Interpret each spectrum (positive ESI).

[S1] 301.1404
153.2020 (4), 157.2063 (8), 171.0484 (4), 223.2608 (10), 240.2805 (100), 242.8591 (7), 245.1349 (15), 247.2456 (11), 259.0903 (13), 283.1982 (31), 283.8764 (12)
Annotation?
Ion formula C16H22NaO4+; adduct and structure open. This ion alone may not settle the call. Retention 30.4 min.

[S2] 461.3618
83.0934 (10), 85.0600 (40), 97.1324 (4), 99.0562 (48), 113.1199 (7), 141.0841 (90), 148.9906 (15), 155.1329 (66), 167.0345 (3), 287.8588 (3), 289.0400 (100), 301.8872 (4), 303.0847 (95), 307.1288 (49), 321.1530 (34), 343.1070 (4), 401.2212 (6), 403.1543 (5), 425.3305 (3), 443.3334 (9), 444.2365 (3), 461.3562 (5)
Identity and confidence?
Best ion formula, uncertain: C29H49O4+. This ion alone may not settle the call. Some main peaks are unassigned, so the spectrum may be mixed. Retention 30.0 min.

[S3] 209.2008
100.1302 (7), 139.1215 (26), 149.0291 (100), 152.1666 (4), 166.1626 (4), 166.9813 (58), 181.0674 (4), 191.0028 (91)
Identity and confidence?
Ion formula C13H25N2+; adduct and structure open. This scan alone may not settle the call. Some main peaks are unassigned, so the spectrum may be mixed. Retention 30.4 min.

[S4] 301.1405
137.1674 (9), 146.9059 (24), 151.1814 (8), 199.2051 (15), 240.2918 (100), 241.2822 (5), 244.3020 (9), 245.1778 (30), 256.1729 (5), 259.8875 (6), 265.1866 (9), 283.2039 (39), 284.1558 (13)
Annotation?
Ion formula C16H22NaO4+; adduct and structure open. This ion alone may not settle the call. Retention 30.9 min.

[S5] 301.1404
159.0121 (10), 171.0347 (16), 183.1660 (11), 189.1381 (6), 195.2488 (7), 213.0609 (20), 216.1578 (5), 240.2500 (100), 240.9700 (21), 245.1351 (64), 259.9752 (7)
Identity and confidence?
Ion formula C16H22NaO4+; adduct and structure open. This ion alone may not settle the call. Retention 30.8 min.

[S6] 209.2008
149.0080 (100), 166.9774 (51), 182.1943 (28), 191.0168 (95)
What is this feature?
Ion formula C13H25N2+; adduct and structure open. This scan alone may not settle the call. Some main peaks are unassigned, so the spectrum may be mixed. Retention 30.6 min.

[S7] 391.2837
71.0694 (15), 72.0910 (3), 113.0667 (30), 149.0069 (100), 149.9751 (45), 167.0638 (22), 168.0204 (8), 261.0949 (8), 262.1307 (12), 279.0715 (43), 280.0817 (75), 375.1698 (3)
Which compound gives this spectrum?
Best ion formula, uncertain: C24H39O4+. This scan alone may not settle the call. Some main peaks are unassigned, so the spectrum may be mixed. Retention 31.0 min.

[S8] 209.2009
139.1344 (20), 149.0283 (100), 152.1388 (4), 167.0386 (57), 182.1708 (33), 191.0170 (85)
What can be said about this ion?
Best ion formula, uncertain: C13H25N2+. This scan alone may not settle the call. Some main peaks are unassigned, so the spectrum may be mixed. Retention 31.2 min.

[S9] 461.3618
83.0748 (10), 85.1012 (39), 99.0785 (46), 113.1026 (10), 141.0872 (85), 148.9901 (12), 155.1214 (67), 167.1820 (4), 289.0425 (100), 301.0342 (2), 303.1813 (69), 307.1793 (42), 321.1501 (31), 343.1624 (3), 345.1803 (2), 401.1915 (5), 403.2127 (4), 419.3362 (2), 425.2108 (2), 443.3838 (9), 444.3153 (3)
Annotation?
Best ion formula, uncertain: C29H49O4+. This ion alone may not settle the call. Some main peaks are unassigned, so the spectrum may be mixed. Retention 30.7 min.

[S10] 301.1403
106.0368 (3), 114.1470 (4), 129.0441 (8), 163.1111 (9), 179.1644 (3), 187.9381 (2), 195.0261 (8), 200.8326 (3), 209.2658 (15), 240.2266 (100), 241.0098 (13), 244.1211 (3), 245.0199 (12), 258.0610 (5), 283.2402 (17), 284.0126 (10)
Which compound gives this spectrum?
Best ion formula, uncertain: C16H22NaO4+. This ion alone may not settle the call. Retention 30.3 min.

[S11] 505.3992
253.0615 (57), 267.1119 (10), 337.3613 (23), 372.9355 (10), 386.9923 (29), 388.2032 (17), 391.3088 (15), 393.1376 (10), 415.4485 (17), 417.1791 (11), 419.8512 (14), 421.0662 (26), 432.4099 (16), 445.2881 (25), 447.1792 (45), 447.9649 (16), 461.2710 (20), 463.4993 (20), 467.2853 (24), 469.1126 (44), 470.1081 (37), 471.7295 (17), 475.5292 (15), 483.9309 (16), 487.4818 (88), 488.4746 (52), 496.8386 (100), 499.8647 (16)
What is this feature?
Best ion formula, uncertain: C30H53N2O4+. This scan alone may not settle the call. Some main peaks are unassigned, so the spectrum may be mixed. Retention 30.9 min.

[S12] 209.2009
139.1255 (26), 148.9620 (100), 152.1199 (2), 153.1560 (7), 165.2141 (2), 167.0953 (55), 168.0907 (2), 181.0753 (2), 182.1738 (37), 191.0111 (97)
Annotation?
Ion formula C13H25N2+; adduct and structure open. This scan alone may not settle the call. Some main peaks are unassigned, so the spectrum may be mixed. Retention 30.9 min.

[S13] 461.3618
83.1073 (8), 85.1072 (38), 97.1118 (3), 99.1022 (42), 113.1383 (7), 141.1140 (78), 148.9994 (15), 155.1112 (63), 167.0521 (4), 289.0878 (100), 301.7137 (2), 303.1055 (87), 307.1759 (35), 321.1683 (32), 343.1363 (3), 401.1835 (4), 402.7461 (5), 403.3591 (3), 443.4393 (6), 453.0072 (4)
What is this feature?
Best ion formula, uncertain: C29H49O4+. This ion alone may not settle the call. Some main peaks are unassigned, so the spectrum may be mixed. Retention 31.2 min.

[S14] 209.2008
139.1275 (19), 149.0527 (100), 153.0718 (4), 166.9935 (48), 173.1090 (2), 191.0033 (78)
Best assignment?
Likely siloxane background ion. This scan alone may not settle the call. (p = 0.93). Retention 30.1 min.

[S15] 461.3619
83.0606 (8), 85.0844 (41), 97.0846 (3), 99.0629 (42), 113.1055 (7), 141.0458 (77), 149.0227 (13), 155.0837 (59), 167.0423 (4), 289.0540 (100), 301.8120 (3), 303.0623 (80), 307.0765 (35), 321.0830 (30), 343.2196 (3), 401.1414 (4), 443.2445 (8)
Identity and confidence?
Best ion formula, uncertain: C29H49O4+. This ion alone may not settle the call. Some main peaks are unassigned, so the spectrum may be mixed. Retention 31.1 min.

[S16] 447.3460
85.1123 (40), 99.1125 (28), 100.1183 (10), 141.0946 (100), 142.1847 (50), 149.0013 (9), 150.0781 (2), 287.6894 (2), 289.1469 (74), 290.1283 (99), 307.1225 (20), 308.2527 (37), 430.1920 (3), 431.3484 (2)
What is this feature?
Best ion formula, uncertain: C28H47O4+. This scan alone may not settle the call. Some main peaks are unassigned, so the spectrum may be mixed. Retention 30.3 min.

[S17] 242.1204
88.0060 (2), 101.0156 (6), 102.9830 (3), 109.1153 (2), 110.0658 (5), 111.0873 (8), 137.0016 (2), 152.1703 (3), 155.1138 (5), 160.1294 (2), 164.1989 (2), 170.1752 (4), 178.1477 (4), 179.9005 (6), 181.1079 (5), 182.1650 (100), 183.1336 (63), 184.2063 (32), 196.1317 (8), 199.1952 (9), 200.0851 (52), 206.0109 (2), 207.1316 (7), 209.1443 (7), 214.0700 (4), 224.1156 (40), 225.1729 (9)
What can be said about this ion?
Best ion formula, uncertain: C12H20NO2S+. This scan alone may not settle the call. Some main peaks are unassigned, so the spectrum may be mixed. Retention 31.2 min.

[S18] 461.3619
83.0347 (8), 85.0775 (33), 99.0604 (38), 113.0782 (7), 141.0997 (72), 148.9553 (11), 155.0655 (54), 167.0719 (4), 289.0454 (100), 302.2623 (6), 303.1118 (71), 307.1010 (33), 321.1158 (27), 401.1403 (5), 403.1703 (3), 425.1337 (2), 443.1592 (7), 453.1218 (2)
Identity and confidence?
Best ion formula, uncertain: C29H49O4+. This ion alone may not settle the call. Some main peaks are unassigned, so the spectrum may be mixed. Retention 30.4 min.

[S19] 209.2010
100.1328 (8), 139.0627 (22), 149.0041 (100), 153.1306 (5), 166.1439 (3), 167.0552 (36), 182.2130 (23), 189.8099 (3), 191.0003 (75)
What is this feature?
Ion formula C13H25N2+; adduct and structure open. This scan alone may not settle the call. Some main peaks are unassigned, so the spectrum may be mixed. Retention 30.7 min.

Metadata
Species: Homo sapiens
MS platform: LTQ Velos ETD
Clinical group: reference population (no known metabolic disease)
Material: cerebrospinal fluid
Method: lipidomics LC-MS/MS positive mode
Title: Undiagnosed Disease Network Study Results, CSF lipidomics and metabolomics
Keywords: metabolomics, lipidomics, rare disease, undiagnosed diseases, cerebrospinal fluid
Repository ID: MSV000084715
